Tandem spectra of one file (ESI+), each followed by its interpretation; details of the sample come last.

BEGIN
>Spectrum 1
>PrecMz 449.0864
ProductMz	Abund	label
92.029	192
297.039	999	C16H9O6+
327.052	93
449.086	601	precursor
END
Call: Likely Mururin A, O=c1cc2oc3cc4c(c5oc(O)cc(c2cc1O)c35)CC(O)C(c1ccc(O)c(O)c1)O4 (C24H16O9, [M+H]+). Class: Flavonoids. Confidence 0.70.
Possible structures for C24H16O9 [M+H]+ (probability): Mururin A, O=c1cc2oc3cc4c(c5oc(O)cc(c2cc1O)c35)CC(O)C(c1ccc(O)c(O)c1)O4 (0.70); not listed (0.30)

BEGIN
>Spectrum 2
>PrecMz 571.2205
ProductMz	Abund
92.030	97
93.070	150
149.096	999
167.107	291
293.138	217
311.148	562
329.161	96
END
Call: Formula candidates: C27H39O11S+ (92% of fragment height). Low-mass fragments fit 149.096 C10H13O+, 93.070 C7H9+.

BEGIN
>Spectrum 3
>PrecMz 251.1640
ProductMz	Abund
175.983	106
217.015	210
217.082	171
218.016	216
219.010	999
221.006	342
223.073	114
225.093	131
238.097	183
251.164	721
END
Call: Ion formula C15H23O3+; adduct and structure open. This scan alone may not settle the call. Much of the strong signal is not assigned to this ion.

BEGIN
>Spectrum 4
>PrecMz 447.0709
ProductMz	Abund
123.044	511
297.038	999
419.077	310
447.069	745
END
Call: Best ion formula, uncertain: C24H15O9+.

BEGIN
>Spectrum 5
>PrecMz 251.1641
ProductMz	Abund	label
209.153	489	C13H21O2+ (C2H2O lost)
233.153	999	C15H21O2+ (H2O lost)
234.157	147
251.164	550	precursor
END
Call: Likely formula C15H22O3 ([M+H]+, ion C15H23O3+). Confidence 0.76.
Possible structures for C15H22O3 [M+H]+ (probability): Nardosinone, CC1CCC=C2C(=O)CC3OOC(C)(C)C3C21C (0.28); not listed (0.72)

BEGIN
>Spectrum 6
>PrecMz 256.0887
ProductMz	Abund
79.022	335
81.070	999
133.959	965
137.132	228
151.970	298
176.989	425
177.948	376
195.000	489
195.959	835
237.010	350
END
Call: Unassigned.

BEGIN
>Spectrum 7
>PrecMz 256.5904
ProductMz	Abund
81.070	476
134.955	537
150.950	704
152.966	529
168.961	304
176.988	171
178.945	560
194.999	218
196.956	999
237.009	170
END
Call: Likely inorganic or metal-containing ion. Confidence 0.80.

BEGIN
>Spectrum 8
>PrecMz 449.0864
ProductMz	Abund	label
123.043	42	C7H7O2+
269.044	22
270.052	20
285.038	15
297.039	812	C16H9O6+
298.046	144	C16H10O6+•
309.038	19
311.054	15
327.049	90
449.086	999	precursor
END
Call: Likely Mururin A, O=c1cc2oc3cc4c(c5oc(O)cc(c2cc1O)c35)CC(O)C(c1ccc(O)c(O)c1)O4 (C24H16O9, [M+H]+). Class: Flavonoids. Confidence 0.78.
Possible structures for C24H16O9 [M+H]+ (probability): Mururin A, O=c1cc2oc3cc4c(c5oc(O)cc(c2cc1O)c35)CC(O)C(c1ccc(O)c(O)c1)O4 (0.78); not listed (0.22)

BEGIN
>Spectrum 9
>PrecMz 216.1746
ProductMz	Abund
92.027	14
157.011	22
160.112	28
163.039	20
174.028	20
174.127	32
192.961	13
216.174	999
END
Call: Ion formula C15H22N+; adduct and structure open.

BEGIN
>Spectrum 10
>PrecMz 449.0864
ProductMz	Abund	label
123.043	71	C7H7O2+
297.039	999	C16H9O6+
297.073	49
311.055	42	C17H11O6+
327.049	61	C17H11O7+
449.086	641	precursor
END
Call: Likely Mururin A, O=c1cc2oc3cc4c(c5oc(O)cc(c2cc1O)c35)CC(O)C(c1ccc(O)c(O)c1)O4 (C24H16O9, [M+H]+). Class: Flavonoids. Confidence 0.78.
Possible structures for C24H16O9 [M+H]+ (probability): Mururin A, O=c1cc2oc3cc4c(c5oc(O)cc(c2cc1O)c35)CC(O)C(c1ccc(O)c(O)c1)O4 (0.78); not listed (0.22)

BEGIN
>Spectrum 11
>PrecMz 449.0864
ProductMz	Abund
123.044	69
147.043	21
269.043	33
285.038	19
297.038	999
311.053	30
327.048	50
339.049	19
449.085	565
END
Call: Ion formula C24H17O9+; adduct and structure open.

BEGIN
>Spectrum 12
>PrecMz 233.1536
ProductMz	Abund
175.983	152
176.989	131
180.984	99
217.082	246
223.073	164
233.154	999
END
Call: Ion formula C15H21O2+; adduct and structure open. This scan alone may not settle the call.

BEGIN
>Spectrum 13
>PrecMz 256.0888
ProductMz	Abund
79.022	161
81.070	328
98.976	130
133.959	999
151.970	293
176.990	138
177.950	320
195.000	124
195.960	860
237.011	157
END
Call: Unknown.

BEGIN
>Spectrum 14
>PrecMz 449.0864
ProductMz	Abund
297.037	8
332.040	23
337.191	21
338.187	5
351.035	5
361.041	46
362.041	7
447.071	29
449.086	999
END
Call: Ion formula C24H17O9+; adduct and structure open. This scan alone may not settle the call.

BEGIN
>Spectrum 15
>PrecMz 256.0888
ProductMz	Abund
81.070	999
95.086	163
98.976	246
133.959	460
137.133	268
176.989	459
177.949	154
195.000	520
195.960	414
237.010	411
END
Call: Unassigned.

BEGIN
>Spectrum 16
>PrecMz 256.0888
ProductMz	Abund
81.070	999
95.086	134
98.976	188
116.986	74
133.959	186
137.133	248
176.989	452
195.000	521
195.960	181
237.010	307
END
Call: Unassigned.

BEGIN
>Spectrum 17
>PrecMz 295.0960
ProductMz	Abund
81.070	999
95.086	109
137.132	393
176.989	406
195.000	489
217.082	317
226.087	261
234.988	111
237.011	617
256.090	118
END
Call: Low-mass fragments fit 95.086 C7H11+, 81.070 C6H9+.

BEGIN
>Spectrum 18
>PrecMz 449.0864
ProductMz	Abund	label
297.039	825	C16H9O6+
298.046	126
327.048	57
449.085	999	precursor
END
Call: Likely Mururin A, O=c1cc2oc3cc4c(c5oc(O)cc(c2cc1O)c35)CC(O)C(c1ccc(O)c(O)c1)O4 (C24H16O9, [M+H]+). Class: Flavonoids. Confidence 0.78.
Possible structures for C24H16O9 [M+H]+ (probability): Mururin A, O=c1cc2oc3cc4c(c5oc(O)cc(c2cc1O)c35)CC(O)C(c1ccc(O)c(O)c1)O4 (0.78); not listed (0.22)

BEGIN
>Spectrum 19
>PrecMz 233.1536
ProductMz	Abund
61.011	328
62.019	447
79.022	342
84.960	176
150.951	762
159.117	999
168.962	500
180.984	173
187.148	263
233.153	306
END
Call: Ion formula C15H21O2+; adduct and structure open. Much of the strong signal is not assigned to this ion.

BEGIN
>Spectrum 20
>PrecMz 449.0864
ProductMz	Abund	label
123.044	59	C7H7O2+
147.044	17
269.045	33
285.039	19
297.039	999	C16H9O6+
298.046	31
311.055	28
327.049	66	C17H11O7+
339.050	14
449.086	702	precursor
END
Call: Likely Mururin A, O=c1cc2oc3cc4c(c5oc(O)cc(c2cc1O)c35)CC(O)C(c1ccc(O)c(O)c1)O4 (C24H16O9, [M+H]+). Class: Flavonoids. Confidence 0.78.
Possible structures for C24H16O9 [M+H]+ (probability): Mururin A, O=c1cc2oc3cc4c(c5oc(O)cc(c2cc1O)c35)CC(O)C(c1ccc(O)c(O)c1)O4 (0.78); not listed (0.22)

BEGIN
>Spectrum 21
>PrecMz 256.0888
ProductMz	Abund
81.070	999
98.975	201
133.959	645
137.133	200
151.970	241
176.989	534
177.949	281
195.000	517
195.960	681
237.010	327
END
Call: Unknown.

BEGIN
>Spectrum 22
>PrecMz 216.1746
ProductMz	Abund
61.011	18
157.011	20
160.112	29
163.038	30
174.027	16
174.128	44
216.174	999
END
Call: Ion formula C15H22N+; adduct and structure open.

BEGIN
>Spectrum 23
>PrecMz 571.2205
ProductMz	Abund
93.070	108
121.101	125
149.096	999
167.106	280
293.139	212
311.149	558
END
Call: Formula candidates: C27H39O11S+ (100% of fragment height). If right, neutral C27H38O11S, [M+H]+. Under C27H39O11S+: peaks explained: 311.149 C16H23O6+, 293.139 C16H21O5+, 167.106 C10H15O2+, 149.096 C10H13O+, 121.101 C9H13+, 93.070 C7H9+.

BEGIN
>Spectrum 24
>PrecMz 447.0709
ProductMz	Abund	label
92.030	457
123.044	470
297.039	999	C16H9O6+
447.069	659	precursor
END
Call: Best ion formula, uncertain: C24H15O9+. Class: Flavonoids. Confidence 0.75.
Possible structures for C24H14O9 [M+H]+ (probability): O=C1Cc2c(cc3c4c(cc(=O)oc24)-c2cc(O)c(O)cc2O3)OC1c1ccc(O)c(O)c1 (in silico) (0.10); O=C1Cc2c(cc3oc4cc(=O)c(O)cc4c4cc(O)oc2c34)OC1c1ccc(O)c(O)c1 (in silico) (0.03); not listed (0.87)

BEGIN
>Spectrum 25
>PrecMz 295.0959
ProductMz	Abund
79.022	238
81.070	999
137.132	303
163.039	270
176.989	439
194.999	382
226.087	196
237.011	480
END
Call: Low-mass fragments fit 137.132 C10H17+, 81.070 C6H9+.

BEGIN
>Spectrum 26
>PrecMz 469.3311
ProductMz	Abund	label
92.026	851	C6H4O+•
92.032	323
95.086	315	C7H11+
135.117	349	C10H15+
189.164	302	C14H21+
469.333	999	precursor
END
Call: [M+H]+ of C30H44O4; a weak lead is 3-oxoglycyrrhetinic acid, CC1(C(=O)O)CCC2(C)CCC3(C)C(=CC(=O)C4C5(C)CCC(=O)C(C)(C)C5CCC43C)C2C1 or something close to it. Class: Prenol lipids. Confidence 0.55.
Possible structures (probability): 3-oxoglycyrrhetinic acid, CC1(C(=O)O)CCC2(C)CCC3(C)C(=CC(=O)C4C5(C)CCC(=O)C(C)(C)C5CCC43C)C2C1 as [M+H]+ (0.48); Glabrolide, CC12CC(OC1=O)C1(C)CCC3(C)C(=CC(=O)C4C5(C)CCC(O)C(C)(C)C5CCC43C)C1C2 as [M+H]+ (0.11); Isoglabrolide, CC12CCC3(C)CCC4(C)C(=CC(=O)C5C6(C)CCC(O)C(C)(C)C6CCC54C)C3(C1)OC2=O as [M+H]+ (0.05); CC1(C)CCC23CCC4(C)C(CCC5C6(C)C=C(O)C(=O)C(C)(C)C6CCC54C)C2C1OC3=O as [M+H]+ (0.05); 18alpha-Hydroxyglycyrrhetic acid, CC1(C(=O)O)CCC2(C)CCC3(C)C(=CC(=O)C4C5(C)CCC(O)C(C)(C)C5CCC43C)C2(O)C1 as [M+H-H2O]+ (0.05); not listed (0.26)

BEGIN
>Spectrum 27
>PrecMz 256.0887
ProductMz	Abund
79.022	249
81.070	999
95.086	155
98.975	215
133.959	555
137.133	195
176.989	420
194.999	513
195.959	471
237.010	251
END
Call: No confident match or formula.

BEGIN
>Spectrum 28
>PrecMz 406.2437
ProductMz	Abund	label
92.028	559
163.148	999	C12H19+
209.154	815	C13H21O2+
227.164	427	C13H23O3+
END
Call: Likely formula C19H32O8 ([M+NH4]+, ion C19H36NO8+). Confidence 0.78.
Possible structures for C19H32O8 [M+NH4]+ (probability): 9,13-Dihydroxy-4-megastigmen-3-one 9-glucoside, CC(CCC1C(CO)=CC(=O)CC1(C)C)OC1OC(CO)C(O)C(O)C1O (0.14); Ascleposide E, CC(=O)CCC1C2(C)COC1(C)CC(OC1OC(CO)C(O)C(O)C1O)C2 (0.09); not listed (0.77)

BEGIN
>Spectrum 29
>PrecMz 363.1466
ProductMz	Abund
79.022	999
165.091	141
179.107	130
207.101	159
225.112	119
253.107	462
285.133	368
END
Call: Formula candidates: C16H27O7S+ (100% of fragment height). Under C16H27O7S+: assigned ions: 285.133 C14H21O6+, 253.107 C13H17O5+, 225.112 C12H17O4+, 207.101 C12H15O3+, 179.107 C11H15O2+, 165.091 C10H13O2+, 79.022 C2H7OS+.

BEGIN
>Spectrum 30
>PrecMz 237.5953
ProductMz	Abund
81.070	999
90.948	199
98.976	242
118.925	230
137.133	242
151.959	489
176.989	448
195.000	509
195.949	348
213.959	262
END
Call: Likely inorganic or metal-containing ion. Confidence 0.80.

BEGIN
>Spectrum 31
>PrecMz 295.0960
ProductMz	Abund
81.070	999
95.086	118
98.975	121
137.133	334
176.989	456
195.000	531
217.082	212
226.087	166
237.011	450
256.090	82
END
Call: Low-mass fragments fit 137.133 C10H17+, 95.086 C7H11+, 81.070 C6H9+.

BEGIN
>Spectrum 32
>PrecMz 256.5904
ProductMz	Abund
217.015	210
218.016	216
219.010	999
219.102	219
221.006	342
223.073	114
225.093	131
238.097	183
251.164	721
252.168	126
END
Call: Likely inorganic or metal-containing ion. This scan alone may not settle the call. Confidence 0.78.

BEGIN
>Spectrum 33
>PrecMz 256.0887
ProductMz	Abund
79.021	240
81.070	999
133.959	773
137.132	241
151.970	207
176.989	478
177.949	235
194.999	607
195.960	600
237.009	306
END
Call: Not annotated.

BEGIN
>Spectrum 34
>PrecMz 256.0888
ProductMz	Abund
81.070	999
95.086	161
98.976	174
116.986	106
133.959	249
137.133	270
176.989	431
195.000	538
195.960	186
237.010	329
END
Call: No confident match or formula.
